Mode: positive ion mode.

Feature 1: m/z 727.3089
INTENSE (>25%): m/z 95.0488 [C6H7O+], 249.1113 [C14H17O4+]
MODERATE (5-25%): m/z 67.0542 [C5H7+], 181.0490 [C9H9O4+], 184.0728
FAINT (<5%): m/z 96.0521, 181.0851, 207.0646 [C11H11O4+], 231.1008 [C14H15O3+], 479.2054 [C28H31O7+]
Ion formula probably C42H47O11+. Retention time: 6.0 min.

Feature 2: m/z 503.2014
INTENSE (>25%): m/z 95.0489 [C6H7O+], 207.1374 [C13H19O2+], 208.1407, 235.1322 [C14H19O3+], 236.1356, 253.1428 [C14H21O4+], 254.1462, 503.2008 [precursor]
MODERATE (5-25%): m/z 193.1219 [C12H17O2+], 194.1252
Ion formula probably C25H31N2O9+. This ion alone may not settle the call. Retention time: 6.0 min.

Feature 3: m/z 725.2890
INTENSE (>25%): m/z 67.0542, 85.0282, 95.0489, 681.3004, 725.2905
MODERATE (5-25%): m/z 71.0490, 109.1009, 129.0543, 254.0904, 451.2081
Precursor loses CO2 to 681.3004. By mass alone: 129.0543 C6H9O3+, 109.1009 C8H13+, 95.0489 C6H7O+, 85.0282 C4H5O2+, 71.0490 C4H7O+, 67.0542 C5H7+. Formula: undetermined. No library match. Retention time: 6.1 min.

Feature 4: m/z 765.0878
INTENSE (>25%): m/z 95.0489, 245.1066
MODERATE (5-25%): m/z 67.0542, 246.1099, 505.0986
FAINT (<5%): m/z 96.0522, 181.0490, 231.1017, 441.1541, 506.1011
By mass alone: 95.0489 C6H7O+, 67.0542 C5H7+. Formula: undetermined. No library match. Retention time: 6.2 min.

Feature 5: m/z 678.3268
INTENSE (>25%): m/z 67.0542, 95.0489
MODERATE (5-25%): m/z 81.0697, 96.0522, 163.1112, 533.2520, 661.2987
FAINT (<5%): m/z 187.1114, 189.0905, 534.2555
By mass alone: 163.1112 C11H15O+, 95.0489 C6H7O+, 81.0697 C6H9+, 67.0542 C5H7+. Candidate ion formulas, none certain: C38H48NO10+ (score 0.21, explains 91%). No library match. Retention time: 6.2 min.

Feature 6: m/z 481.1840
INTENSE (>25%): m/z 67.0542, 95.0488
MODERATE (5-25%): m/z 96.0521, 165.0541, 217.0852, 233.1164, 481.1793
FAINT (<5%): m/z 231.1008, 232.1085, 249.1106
Candidate ion formulas, none certain: C27H29O8+ (score 0.89, explains 86%). Under C27H29O8+: fragment formulas: 233.1164 C14H17O3+, 217.0852 C13H13O3+, 165.0541 C9H9O3+, 95.0488 C6H7O+, 67.0542 C5H7+. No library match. Retention time: 6.2 min.

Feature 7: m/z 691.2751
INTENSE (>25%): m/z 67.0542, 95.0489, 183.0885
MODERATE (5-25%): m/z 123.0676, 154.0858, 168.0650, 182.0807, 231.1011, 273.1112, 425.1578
By mass alone: 168.0650 C8H10NO3+, 154.0858 C8H12NO2+, 95.0489 C6H7O+, 67.0542 C5H7+. Candidate ion formulas, none certain: C39H39N4O8+ (score 0.16, explains 96%). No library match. Retention time: 6.2 min.

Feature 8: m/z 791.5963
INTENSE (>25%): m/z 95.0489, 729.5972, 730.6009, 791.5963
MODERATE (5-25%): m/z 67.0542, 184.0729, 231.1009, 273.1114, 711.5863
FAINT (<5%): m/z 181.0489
By mass alone: 95.0489 C6H7O+, 67.0542 C5H7+. Formula: undetermined. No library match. Retention time: 6.3 min.

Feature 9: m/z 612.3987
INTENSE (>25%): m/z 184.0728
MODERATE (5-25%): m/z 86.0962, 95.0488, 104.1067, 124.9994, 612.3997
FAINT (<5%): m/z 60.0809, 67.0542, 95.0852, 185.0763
By mass alone: 104.1067 C5H14NO+, 95.0488 C6H7O+, 86.0962 C5H12N+. Candidate ion formulas, none certain: C35H54N3O6+ (score 0.21, explains 92%). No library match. Retention time: 6.3 min.

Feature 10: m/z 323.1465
INTENSE (>25%): m/z 81.0697 [C6H9+], 95.0853 [C7H11+], 99.0802 [C6H11O+], 123.0437 [C7H7O2+], 123.0800 [C8H11O+], 167.0334 [C8H7O4+ (loss of C9H16O2)], 195.0283 [C9H7O5+ (loss of C8H16O)]
MODERATE (5-25%): m/z 71.0490 [C4H7O+], 155.1062 [C9H15O2+ (loss of C8H8O4)], 169.0490 [C8H9O4+ (loss of C9H14O2)]
Tentatively COC1CCCC(C)OC(=O)Cc2cc(O)cc(O)c2C(=O)C1 (C17H22O6, [M+H]+). Retention time: 6.4 min.
Possible structures for C17H22O6 [M+H]+ (probability): 0.58 COC1CCCC(C)OC(=O)Cc2cc(O)cc(O)c2C(=O)C1; 0.05 COC1CCC(=O)c2c(O)cc(O)cc2CC(=O)OC(C)CC1; 0.37 not listed

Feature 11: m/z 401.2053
INTENSE (>25%): m/z 95.0489 [C6H7O+], 331.1278 [C17H19N2O5+ (loss of C5H10)], 383.1954 [C22H27N2O4+ (loss of H2O)], 401.2053 [precursor]
MODERATE (5-25%): m/z 67.0542 [C5H7+], 81.0697 [C6H9+], 95.0853 [C7H11+], 201.1632 [C15H21+], 297.2972, 345.1801 [C19H25N2O4+ (loss of C3H4O)]
Ion formula probably C22H29N2O5+. Retention time: 6.5 min.

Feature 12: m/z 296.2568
INTENSE (>25%): m/z 57.0700 [C4H9+], 67.0542 [C5H7+], 69.0698 [C5H9+], 71.0854 [C5H11+], 81.0697 [C6H9+], 95.0853 [C7H11+], 109.1009 [C8H13+ (loss of C10H21NO2)], 121.1008 [C9H13+ (loss of C9H21NO2)], 153.1269 [C10H17O+ (loss of C8H17NO)], 279.2309 [C18H31O2+ (loss of NH3)]
Tentatively the lipid FA 18:3 (C18H30O2, [M+NH4]+). Retention time: 6.5 min.

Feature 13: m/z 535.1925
INTENSE (>25%): m/z 219.0258 [C9H8NaO5+], 271.0933 [C14H16NaO4+], 287.0882 [C14H16NaO5+], 467.1294 [C23H24NaO9+ (loss of C5H8)], 535.1923 [precursor]
MODERATE (5-25%): m/z 67.0542 [C5H7+], 95.0489 [C6H7O+], 441.1505 [C22H26NaO8+ (loss of C6H6O)], 468.1330
FAINT (<5%): m/z 269.0776 [C14H14NaO4+]
Ion C28H32NaO9+, likely [M+Na]+ of C28H32O9; structure open. Retention time: 6.5 min.
Possible structures for C28H32O9 [M+Na]+ (probability): 0.20 Bisvertinolone, CC=CC=CC(O)=C1C(=O)C(C)(O)C2(O)OC3(C)C(=O)C(C)=C(O)C(=C(O)C=CC=CC)C3C2(C)C1=O; 0.80 not listed

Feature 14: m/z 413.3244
INTENSE (>25%): m/z 67.0542 [C5H7+], 81.0697 [C6H9+], 93.0696 [C7H9+], 95.0489 [C6H7O+], 95.0853 [C7H11+], 107.0852 [C8H11+], 121.1008 [C9H13+], 135.1165 [C10H15+], 182.1170, 214.1067
The ion is C24H45O5+. Retention time: 6.5 min.

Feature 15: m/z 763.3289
INTENSE (>25%): m/z 67.0542 [C5H7+], 95.0489 [C6H7O+]
MODERATE (5-25%): m/z 96.0521, 181.0490 [C9H9O4+], 231.1009 [C14H15O3+], 233.1166 [C14H17O3+], 249.1113 [C14H17O4+], 273.1113 [C16H17O4+]
FAINT (<5%): m/z 81.0697, 165.0542 [C9H9O3+]
Ion formula probably C42H51O13+. This ion alone may not settle the call. Retention time: 6.6 min.

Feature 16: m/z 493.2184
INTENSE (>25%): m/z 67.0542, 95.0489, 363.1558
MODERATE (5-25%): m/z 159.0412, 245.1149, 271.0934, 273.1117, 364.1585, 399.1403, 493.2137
By mass alone: 95.0489 C6H7O+, 67.0542 C5H7+. Candidate ion formulas, none certain: C27H34NaO7+ (score 0.32, explains 90%). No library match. Retention time: 6.6 min.

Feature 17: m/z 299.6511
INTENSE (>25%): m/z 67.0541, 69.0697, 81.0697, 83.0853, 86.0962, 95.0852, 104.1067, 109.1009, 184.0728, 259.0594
By mass alone: 95.0852 C7H11+, 86.0962 C5H12N+, 83.0853 C6H11+, 81.0697 C6H9+, 69.0697 C5H9+, 67.0541 C5H7+. Formula: undetermined. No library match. Retention time: 6.8 min.

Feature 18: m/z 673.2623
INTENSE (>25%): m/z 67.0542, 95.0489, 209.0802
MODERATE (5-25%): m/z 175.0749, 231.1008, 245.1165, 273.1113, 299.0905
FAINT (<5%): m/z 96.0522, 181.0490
Candidate ion formulas, none certain: C38H41O11+ (score 0.54, explains 97%). If right, neutral C38H40O11, [M+H]+. Under C38H41O11+: assigned ions: 299.0905 C17H15O5+, 273.1113 C16H17O4+, 245.1165 C15H17O3+, 231.1008 C14H15O3+, 209.0802 C11H13O4+, 181.0490 C9H9O4+, 175.0749 C11H11O2+, 95.0489 C6H7O+, 67.0542 C5H7+. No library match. Retention time: 6.8 min.

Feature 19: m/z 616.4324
INTENSE (>25%): m/z 184.0728 [C5H15NO4P+]
MODERATE (5-25%): m/z 86.0961 [C5H12N+], 95.0489 [C6H7O+], 104.1067 [C5H14NO+], 124.9994 [C2H6O4P+], 616.4310 [precursor]
FAINT (<5%): m/z 60.0809, 67.0542, 185.0764, 517.1292
Tentatively the lipid LPC 25:3 or its isomer PC O-25:3 (C33H62NO7P, [M+H]+). Retention time: 6.8 min.

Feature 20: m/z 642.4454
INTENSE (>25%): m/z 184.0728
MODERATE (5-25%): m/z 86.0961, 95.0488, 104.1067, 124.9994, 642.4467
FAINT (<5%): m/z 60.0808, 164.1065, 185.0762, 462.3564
By mass alone: 104.1067 C5H14NO+, 95.0488 C6H7O+, 86.0961 C5H12N+. Candidate ion formulas, none certain: C37H60N3O6+ (score 0.38, explains 91%). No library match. Retention time: 6.8 min.

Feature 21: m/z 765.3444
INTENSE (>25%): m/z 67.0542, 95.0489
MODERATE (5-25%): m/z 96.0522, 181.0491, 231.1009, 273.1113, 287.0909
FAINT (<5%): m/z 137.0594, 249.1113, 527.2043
By mass alone: 95.0489 C6H7O+, 67.0542 C5H7+. Formula: undetermined. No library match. Retention time: 6.9 min.

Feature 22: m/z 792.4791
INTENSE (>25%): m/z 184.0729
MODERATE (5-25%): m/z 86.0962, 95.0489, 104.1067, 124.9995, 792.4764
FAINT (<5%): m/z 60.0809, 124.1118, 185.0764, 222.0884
By mass alone: 104.1067 C5H14NO+, 95.0489 C6H7O+, 86.0962 C5H12N+. Formula: undetermined. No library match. Retention time: 6.9 min.

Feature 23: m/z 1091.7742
INTENSE (>25%): m/z 184.0728 [C5H15NO4P+], 546.3904
MODERATE (5-25%): m/z 86.0962 [C5H12N+], 104.1067 [C5H14NO+], 124.9995 [C2H6O4P+], 547.3935, 1091.7722 [precursor]
FAINT (<5%): m/z 185.0764, 544.3749, 545.3779
Tentatively the lipid LPC O-21:3 (C29H56NO6P, [2M+H]+). This ion alone may not settle the call. Retention time: 7.0 min.

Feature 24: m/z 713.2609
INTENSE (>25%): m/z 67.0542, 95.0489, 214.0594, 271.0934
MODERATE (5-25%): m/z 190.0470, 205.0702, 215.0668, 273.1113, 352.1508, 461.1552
By mass alone: 95.0489 C6H7O+, 67.0542 C5H7+. Formula: undetermined. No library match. Retention time: 7.2 min.

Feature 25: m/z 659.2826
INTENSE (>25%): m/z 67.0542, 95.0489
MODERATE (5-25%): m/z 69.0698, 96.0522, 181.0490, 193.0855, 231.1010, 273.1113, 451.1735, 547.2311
By mass alone: 95.0489 C6H7O+, 69.0698 C5H9+, 67.0542 C5H7+. Candidate ion formulas, none certain: C38H43O10+ (score 0.45, explains 96%). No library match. Retention time: 7.3 min.

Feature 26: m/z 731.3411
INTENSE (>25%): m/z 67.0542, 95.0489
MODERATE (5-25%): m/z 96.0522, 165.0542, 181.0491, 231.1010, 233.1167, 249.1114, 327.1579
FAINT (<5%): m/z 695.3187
Candidate ion formulas, none certain: C42H51O11+ (score 0.54, explains 89%); C30H55N2O18+ (score 0.09, explains 95%). If right, neutral C42H50O11, [M+H]+. Under C42H51O11+: peaks explained: 695.3187 C42H47O9+, 327.1579 C20H23O4+, 249.1114 C14H17O4+, 233.1167 C14H17O3+, 231.1010 C14H15O3+, 181.0491 C9H9O4+, 165.0542 C9H9O3+, 95.0489 C6H7O+, 67.0542 C5H7+. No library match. Retention time: 7.3 min.

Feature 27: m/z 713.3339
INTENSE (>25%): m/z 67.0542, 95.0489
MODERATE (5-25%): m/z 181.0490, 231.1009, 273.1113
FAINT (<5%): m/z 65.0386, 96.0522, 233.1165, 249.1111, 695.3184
By mass alone: 95.0489 C6H7O+, 67.0542 C5H7+. Formula: undetermined. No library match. Retention time: 7.3 min.

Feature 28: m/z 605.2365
INTENSE (>25%): m/z 67.0542 [C5H7+], 95.0489 [C6H7O+]
MODERATE (5-25%): m/z 273.1114 [C16H17O4+], 545.2164 [C32H33O8+ (loss of C2H4O2)]
FAINT (<5%): m/z 245.1166, 314.1139, 315.1213, 527.2056 [C32H31O7+ (loss of C2H6O3)], 569.2149, 587.2258
Ion formula probably C34H37O10+. Retention time: 7.5 min.

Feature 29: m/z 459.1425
INTENSE (>25%): m/z 391.0798 [C22H15O7+ (loss of C5H8)], 409.0905, 459.1424 [precursor]
MODERATE (5-25%): m/z 348.0620, 376.0565 [C21H12O7+•], 392.0832, 394.0669, 410.0938
FAINT (<5%): m/z 335.0899 [C20H15O5+ (loss of C7H8O2)], 363.0855 [C21H15O6+ (loss of C6H8O)]
Ion formula probably C27H23O7+. Retention time: 7.5 min.

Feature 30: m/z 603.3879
INTENSE (>25%): m/z 67.0542 [C5H7+], 95.0489 [C6H7O+]
MODERATE (5-25%): m/z 81.0697 [C6H9+], 95.0853 [C7H11+], 445.1270, 465.3350 [C31H45O3+ (loss of C4H10O5)], 475.3191 [C32H43O3+ (loss of C3H12O5)], 493.3298 [C32H45O4+ (loss of C3H10O4)], 567.3661 [C35H51O6+ (loss of 2 H2O)], 585.2101
Ion formula probably C35H55O8+. Retention time: 7.5 min.

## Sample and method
Organism listed for the study: Alternaria
Mass spectrometer: Q Exactive
Study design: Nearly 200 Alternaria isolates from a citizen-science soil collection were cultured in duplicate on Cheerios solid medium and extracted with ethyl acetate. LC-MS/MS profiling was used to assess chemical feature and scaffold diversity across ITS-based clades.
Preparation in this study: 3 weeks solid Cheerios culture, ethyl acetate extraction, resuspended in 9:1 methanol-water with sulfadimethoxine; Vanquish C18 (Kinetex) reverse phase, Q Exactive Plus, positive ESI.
Time: 3 weeks
Extract: ethyl acetate
Method: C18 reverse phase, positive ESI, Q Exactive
Material: fungal culture extract
Title: Chemical and Genetic Fungal Diversity
Keywords: LCMS, ALTERNARIA
MassIVE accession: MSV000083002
